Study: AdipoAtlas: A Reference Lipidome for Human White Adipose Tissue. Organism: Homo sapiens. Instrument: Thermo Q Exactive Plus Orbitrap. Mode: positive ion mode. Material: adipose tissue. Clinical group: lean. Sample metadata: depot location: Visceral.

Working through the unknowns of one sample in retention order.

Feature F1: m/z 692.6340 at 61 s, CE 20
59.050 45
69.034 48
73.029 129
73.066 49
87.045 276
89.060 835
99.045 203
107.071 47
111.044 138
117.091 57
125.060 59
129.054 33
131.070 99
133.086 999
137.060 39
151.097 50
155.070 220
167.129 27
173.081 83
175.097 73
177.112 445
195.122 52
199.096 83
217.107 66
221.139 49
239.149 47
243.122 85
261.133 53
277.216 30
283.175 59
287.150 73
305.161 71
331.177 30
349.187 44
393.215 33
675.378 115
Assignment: Best ion formula, uncertain: C47H82NO2+. This scan alone may not settle the call. Much of the strong signal is not assigned to this ion.

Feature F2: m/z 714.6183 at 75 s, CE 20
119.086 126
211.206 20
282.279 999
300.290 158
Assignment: Best ion formula, uncertain: C49H80NO2+. This scan alone may not settle the call.
Assigned peaks: 119.086 C9H11+; 282.279 C18H36NO+; 300.290 C18H38NO2+

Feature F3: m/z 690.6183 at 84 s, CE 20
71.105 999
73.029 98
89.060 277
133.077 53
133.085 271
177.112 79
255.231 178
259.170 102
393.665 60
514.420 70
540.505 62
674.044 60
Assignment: Best ion formula, uncertain: C47H80NO2+. This scan alone may not settle the call. Much of the strong signal is not assigned to this ion.
